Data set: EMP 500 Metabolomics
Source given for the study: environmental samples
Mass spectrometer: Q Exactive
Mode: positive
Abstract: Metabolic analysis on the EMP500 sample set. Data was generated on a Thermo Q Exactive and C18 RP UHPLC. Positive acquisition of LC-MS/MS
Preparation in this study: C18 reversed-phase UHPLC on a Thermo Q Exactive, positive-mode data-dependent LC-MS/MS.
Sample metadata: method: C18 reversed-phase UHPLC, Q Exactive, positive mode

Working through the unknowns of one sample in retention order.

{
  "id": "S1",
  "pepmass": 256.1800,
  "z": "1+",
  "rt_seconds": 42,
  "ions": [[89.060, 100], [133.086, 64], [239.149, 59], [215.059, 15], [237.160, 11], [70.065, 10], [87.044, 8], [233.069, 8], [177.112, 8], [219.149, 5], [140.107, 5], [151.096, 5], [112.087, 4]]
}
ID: Small ions: 70.065 C4H8N+.

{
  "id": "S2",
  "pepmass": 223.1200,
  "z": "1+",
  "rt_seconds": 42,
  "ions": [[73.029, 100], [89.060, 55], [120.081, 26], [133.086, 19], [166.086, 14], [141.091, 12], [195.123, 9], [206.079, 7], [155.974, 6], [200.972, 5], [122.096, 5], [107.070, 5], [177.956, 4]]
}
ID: Small ions: 122.096 C8H12N+, 120.081 C8H10N+, 89.060 C4H9O2+, 73.029 C3H5O2+. Possible markers: 120.081 (phenylalanine immonium), 89.060 (polyethylene glycol unit).

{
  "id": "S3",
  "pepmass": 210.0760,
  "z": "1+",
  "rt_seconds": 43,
  "ions": [[107.049, 100, "C7H7O+ loss of C3H5NO3"], [76.039, 50, "C2H6NO2+ loss of C8H6O2"], [87.044, 42, "C4H7O2+ loss of C6H5NO2"], [175.097, 21], [84.960, 18], [167.070, 16, "C9H11O3+ loss of HNCO"], [149.060, 12, "C9H9O2+ loss of CH3NO2"], [182.996, 11], [201.007, 9], [187.028, 8], [192.138, 7], [135.080, 7, "C9H11O+ loss of CHNO3"], [70.065, 7, "C4H8N+ loss of C6H4O4"], [192.102, 6], [210.077, 5, "C10H12NO4+ precursor"], [181.086, 4], [136.075, 4, "C8H10NO+ loss of C2H2O3"], [105.033, 4, "C7H5O+ loss of C3H7NO3"]]
}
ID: [M+H]+ of C10H11NO4; best candidate, uncertain: 4-Hydroxyphenylacetylglycine, O=C(O)CNC(=O)Cc1ccc(O)cc1.
Possible structures for C10H11NO4 [M+H]+ (probability): 4-Hydroxyphenylacetylglycine, O=C(O)CNC(=O)Cc1ccc(O)cc1 (58%) | none of these (42%)

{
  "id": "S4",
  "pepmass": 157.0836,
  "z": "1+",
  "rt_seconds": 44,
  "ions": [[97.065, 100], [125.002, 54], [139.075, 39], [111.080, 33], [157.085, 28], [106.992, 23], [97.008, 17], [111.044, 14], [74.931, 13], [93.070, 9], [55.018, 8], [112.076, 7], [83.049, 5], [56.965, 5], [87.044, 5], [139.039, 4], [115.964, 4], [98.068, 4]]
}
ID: Tentative composition C6H14NaO3+. A better scan would help confirm this.

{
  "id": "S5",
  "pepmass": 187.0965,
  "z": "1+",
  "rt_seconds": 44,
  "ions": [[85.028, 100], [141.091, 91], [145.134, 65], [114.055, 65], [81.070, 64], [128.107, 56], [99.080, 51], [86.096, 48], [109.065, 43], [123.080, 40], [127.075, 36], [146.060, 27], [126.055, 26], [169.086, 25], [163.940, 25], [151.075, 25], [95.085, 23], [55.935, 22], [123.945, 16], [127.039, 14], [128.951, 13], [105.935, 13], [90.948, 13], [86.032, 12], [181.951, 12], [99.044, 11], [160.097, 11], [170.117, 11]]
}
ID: Losses from the precursor: H2O to 169.086, CH2O2 to 141.091, C2H4O2 to 127.075, CH2O2 + H2O to 123.080. Small ions: 141.091 C8H13O2+, 127.075 C7H11O2+, 126.055 C6H8NO2+, 123.080 C8H11O+, 114.055 C5H8NO2+, 109.065 C7H9O+, 99.044 C5H7O2+, 95.085 C7H11+, 85.028 C4H5O2+, 81.070 C6H9+.

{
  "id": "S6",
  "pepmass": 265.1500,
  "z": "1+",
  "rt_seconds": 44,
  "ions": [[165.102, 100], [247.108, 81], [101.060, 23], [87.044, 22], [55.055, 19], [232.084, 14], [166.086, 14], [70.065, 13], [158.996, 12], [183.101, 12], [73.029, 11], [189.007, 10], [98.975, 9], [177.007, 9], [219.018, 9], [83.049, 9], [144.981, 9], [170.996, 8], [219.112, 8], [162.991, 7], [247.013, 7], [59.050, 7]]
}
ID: Small ions: 70.065 C4H8N+, 59.050 C3H7O+, 55.055 C4H7+.

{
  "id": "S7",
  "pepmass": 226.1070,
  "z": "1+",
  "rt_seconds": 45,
  "ions": [[226.107, 100, "C11H16NO4+ precursor"], [126.055, 60, "C6H8NO2+ loss of C5H8O2"], [101.060, 27, "C5H9O2+ loss of C6H7NO2"], [55.055, 14, "C4H7+ loss of C7H9NO4"], [83.049, 8, "C5H7O+ loss of C6H9NO3"], [70.065, 6, "C4H8N+ loss of C7H8O4"], [97.028, 5, "C5H5O2+ loss of C6H11NO2"], [127.039, 5, "C6H7O3+ loss of C5H9NO"], [180.064, 4], [59.050, 4, "C3H7O+ loss of C8H9NO3"], [203.022, 4], [207.115, 4], [112.087, 3], [209.128, 3], [151.039, 3, "C8H7O3+ loss of C3H9NO"], [109.028, 3, "C6H5O2+ loss of C5H11NO2"], [168.102, 3, "C9H14NO2+ loss of C2H2O2"], [145.049, 2, "C6H9O4+ loss of C5H7N"]]
}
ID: C11H16NO4+; most likely C11H15NO4 as [M+H]+. No structure assigned.
Possible structures for C11H15NO4 [M+H]+ (probability): 5-(3-hydroxy-2-methyl-4-oxo-1-pyridinyl)pentanoic acid, Cc1c(O)c(=O)ccn1CCCCC(=O)O (25%) | Cc1cc(O)cc(=O)n1CCCCC(=O)O (in silico) (4%) | none of these (71%)

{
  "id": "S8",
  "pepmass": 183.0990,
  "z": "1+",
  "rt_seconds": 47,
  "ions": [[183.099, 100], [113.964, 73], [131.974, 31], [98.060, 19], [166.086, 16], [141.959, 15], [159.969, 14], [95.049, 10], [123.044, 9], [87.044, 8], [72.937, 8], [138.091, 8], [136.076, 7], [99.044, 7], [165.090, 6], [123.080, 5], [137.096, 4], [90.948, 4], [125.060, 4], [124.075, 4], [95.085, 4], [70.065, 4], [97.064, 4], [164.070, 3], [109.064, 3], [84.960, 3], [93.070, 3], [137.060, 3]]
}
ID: Tentative composition C6H11N6O+. A better scan would help confirm this. Some main peaks are unassigned, so the spectrum may be mixed.

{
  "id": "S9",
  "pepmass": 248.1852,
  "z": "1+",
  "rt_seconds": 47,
  "ions": [[184.097, 100], [167.106, 58, "C10H15O2+ loss of C2H11NO2"], [155.107, 52, "C9H15O2+ loss of C3H11NO2"], [86.060, 51], [185.117, 49, "C10H17O3+ loss of C2H9NO"], [202.107, 33], [99.044, 31, "C5H7O2+ loss of C7H19NO2"], [109.065, 29, "C7H9O+ loss of C5H17NO3"], [85.065, 25, "C5H9O+ loss of C7H17NO3"], [185.100, 23], [230.103, 22], [127.075, 22, "C7H11O2+ loss of C5H15NO2"], [195.101, 20], [98.060, 20], [156.102, 19], [107.085, 17, "C8H11+ loss of C4H15NO4"], [125.096, 16, "C8H13O+ loss of C4H13NO3"], [149.096, 16, "C10H13O+ loss of C2H13NO3"], [86.096, 15], [104.070, 15], [202.070, 14], [230.138, 9], [121.101, 8, "C9H13+ loss of C3H13NO4"], [97.065, 7, "C6H9O+ loss of C6H17NO3"], [113.096, 7, "C7H13O+ loss of C5H13NO3"], [203.110, 7], [166.086, 7], [93.070, 7, "C7H9+ loss of C5H17NO4"]]
}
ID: Tentative composition C12H26NO4+.

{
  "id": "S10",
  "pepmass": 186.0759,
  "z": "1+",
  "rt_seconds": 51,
  "ions": [[85.028, 100, "C4H5O2+ loss of C4H7NO2"], [114.055, 65, "C5H8NO2+ loss of C3H4O2"], [186.076, 34, "C8H12NO4+ precursor"], [126.055, 31, "C6H8NO2+ loss of C2H4O2"], [141.091, 19], [125.060, 17, "C7H9O2+ loss of CH3NO2"], [109.065, 15, "C7H9O+ loss of CH3NO3"], [81.070, 13, "C6H9+ loss of C2H3NO4"], [123.080, 11], [99.080, 11, "C6H11O+ loss of C2HNO3"], [163.940, 9], [127.039, 8, "C6H7O3+ loss of C2H5NO"], [55.935, 8], [127.075, 8, "C7H11O2+ loss of CHNO2"], [151.075, 7], [85.065, 6, "C5H9O+ loss of C3H3NO3"], [169.085, 6], [99.044, 6, "C5H7O2+ loss of C3H5NO2"], [57.034, 6, "C3H5O+ loss of C5H7NO3"], [84.960, 6], [95.085, 5, "C7H11+ loss of CHNO4"], [97.065, 5, "C6H9O+ loss of C2H3NO3"], [139.075, 5], [181.951, 5], [84.044, 5, "C4H6NO+ loss of C4H6O3"], [128.951, 5], [111.080, 5, "C7H11O+ loss of CHNO3"], [145.050, 5, "C6H9O4+ loss of C2H3N"]]
}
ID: Tentative composition C8H12NO4+.

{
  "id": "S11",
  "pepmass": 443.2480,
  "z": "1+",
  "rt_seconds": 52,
  "ions": [[73.029, 100, "C3H5O2+"], [89.060, 93, "C4H9O2+"], [133.086, 49, "C6H13O3+"], [177.112, 8, "C8H17O4+"], [87.044, 6, "C4H7O2+"]]
}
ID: C19H39O11+; most likely C19H38O11 as [M+H]+. No structure assigned.
Possible structures for C19H38O11 [M+H]+ (probability): O=COCCOCCOCCOCCOCCOCCOCCOCCOCCO (in silico) (17%) | O=C(O)CCOCCOCCOCCOCCOCCOCCOCCOCCO (5%) | none of these (78%)

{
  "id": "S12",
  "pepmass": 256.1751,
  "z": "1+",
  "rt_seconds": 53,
  "ions": [[89.060, 100, "C4H9O2+ from *CCOCCO"], [239.149, 58, "C10H23O6+ loss of NH3"], [133.086, 56, "C6H13O3+ from *CCOCCOCCO"], [177.113, 9, "C8H17O4+ from *CCOCCOCCOCCO"], [237.159, 6], [87.044, 6, "C4H7O2+ loss of C6H19NO4"], [70.065, 5], [151.096, 5, "C6H15O4+ from *OCCOCCOCCO"], [219.149, 4]]
}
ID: [M+NH4]+ of C10H22O6, probably pentaethylene glycol, OCCOCCOCCOCCOCCO.
Possible structures for C10H22O6 [M+NH4]+ (probability): pentaethylene glycol, OCCOCCOCCOCCOCCO (89%) | none of these (11%)

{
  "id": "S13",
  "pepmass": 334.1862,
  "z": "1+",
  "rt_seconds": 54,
  "ions": [[172.133, 100, "C9H18NO2+ loss of C6H10O5"], [115.075, 61, "C6H11O2+"], [298.163, 29, "C15H24NO5+ loss of 2 H2O"], [97.065, 26, "C6H9O+"], [334.188, 20, "C15H28NO7+ precursor"], [127.039, 20, "C6H7O3+"], [316.177, 20, "C15H26NO6+ loss of H2O"], [159.092, 18], [155.107, 17, "C9H15O2+ loss of C6H13NO5"], [250.145, 16, "C14H20NO3+ loss of CH8O4"], [130.123, 15, "C7H16NO+"], [154.124, 15, "C9H16NO+ loss of C6H12O6"], [317.116, 15], [71.050, 14, "C4H7O+"], [85.029, 14, "C4H5O2+"], [86.096, 11, "C5H12N+"], [137.060, 9, "C8H9O2+ loss of C7H19NO5"], [172.097, 8, "C8H14NO3+ loss of C7H14O4"], [99.044, 7, "C5H7O2+"], [69.034, 7, "C4H5O+"], [145.050, 7, "C6H9O4+ loss of C9H19NO3"], [123.044, 6, "C7H7O2+"], [95.086, 6, "C7H11+"], [280.154, 5, "C15H22NO4+ loss of 3 H2O"], [175.108, 5], [144.081, 5, "C10H10N+ loss of C5H18O7"], [74.097, 5, "C4H12N+"], [100.076, 5, "C5H10NO+"]]
}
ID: Tentative composition C15H28NO7+.

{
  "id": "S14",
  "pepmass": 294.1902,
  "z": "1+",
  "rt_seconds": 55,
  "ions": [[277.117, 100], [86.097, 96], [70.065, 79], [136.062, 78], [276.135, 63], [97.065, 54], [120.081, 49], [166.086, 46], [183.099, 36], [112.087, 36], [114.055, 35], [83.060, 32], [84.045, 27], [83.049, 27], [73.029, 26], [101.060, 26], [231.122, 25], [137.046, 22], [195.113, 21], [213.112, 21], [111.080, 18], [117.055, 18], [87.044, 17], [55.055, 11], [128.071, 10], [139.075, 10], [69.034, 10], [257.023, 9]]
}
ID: Small ions: 120.081 C8H10N+, 117.055 C5H9O3+, 112.087 C5H10N3+, 111.080 C7H11O+, 101.060 C5H9O2+, 97.065 C6H9O+, 87.044 C4H7O2+, 86.097 C5H12N+, 84.045 C4H6NO+, 83.060 C4H7N2+, 83.049 C5H7O+, 73.029 C3H5O2+, 70.065 C4H8N+, 69.034 C4H5O+, 55.055 C4H7+. Possible markers: 120.081 (phenylalanine immonium), 86.097 (leucine or isoleucine immonium), 84.045 (glutamate or glutamine fragment).

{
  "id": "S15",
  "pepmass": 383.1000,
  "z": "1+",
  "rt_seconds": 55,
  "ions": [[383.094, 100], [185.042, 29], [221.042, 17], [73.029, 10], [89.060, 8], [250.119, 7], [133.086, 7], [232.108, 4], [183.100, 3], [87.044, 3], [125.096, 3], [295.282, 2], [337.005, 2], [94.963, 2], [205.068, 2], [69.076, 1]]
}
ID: Small ions: 89.060 C4H9O2+, 87.044 C4H7O2+, 73.029 C3H5O2+. Possible markers: 89.060 (polyethylene glycol unit).

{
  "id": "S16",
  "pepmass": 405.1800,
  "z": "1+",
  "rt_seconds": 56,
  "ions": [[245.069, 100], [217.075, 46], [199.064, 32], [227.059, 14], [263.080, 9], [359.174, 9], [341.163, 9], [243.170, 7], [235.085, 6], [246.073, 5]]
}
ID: Ranked ion formulas (unconfirmed): C16H29N4O6S+ 0.26.

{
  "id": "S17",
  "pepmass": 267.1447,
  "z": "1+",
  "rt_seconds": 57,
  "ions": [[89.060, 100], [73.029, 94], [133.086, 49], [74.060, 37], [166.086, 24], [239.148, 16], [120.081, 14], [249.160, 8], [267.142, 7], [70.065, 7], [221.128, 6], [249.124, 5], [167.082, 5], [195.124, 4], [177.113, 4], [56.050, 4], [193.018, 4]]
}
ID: Small ions: 133.086 C6H13O3+, 120.081 C8H10N+, 89.060 C4H9O2+, 74.060 C3H8NO+, 73.029 C3H5O2+, 70.065 C4H8N+. Possible markers: 133.086 (polyethylene glycol unit), 89.060 (polyethylene glycol unit). Ranked ion formulas (unconfirmed): C12H19N4O3+ 0.47.

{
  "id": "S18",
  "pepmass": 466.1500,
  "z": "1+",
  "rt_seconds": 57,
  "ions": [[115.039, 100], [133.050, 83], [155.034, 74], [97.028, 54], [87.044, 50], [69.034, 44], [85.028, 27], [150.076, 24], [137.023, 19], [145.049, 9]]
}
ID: Ranked ion formulas (unconfirmed): C25H24NO8+ 0.65. If C25H24NO8+: assigned ions: 155.034 C7H7O4+, 150.076 C5H12NO4+, 145.049 C6H9O4+, 137.023 C7H5O3+, 133.050 C5H9O4+, 115.039 C5H7O3+, 97.028 C5H5O2+, 87.044 C4H7O2+, 85.028 C4H5O2+, 69.034 C4H5O+.

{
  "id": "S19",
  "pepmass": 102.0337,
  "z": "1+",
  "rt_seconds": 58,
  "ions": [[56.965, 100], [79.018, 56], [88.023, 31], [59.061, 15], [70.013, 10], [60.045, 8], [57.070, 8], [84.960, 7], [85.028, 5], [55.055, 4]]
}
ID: Not annotated.
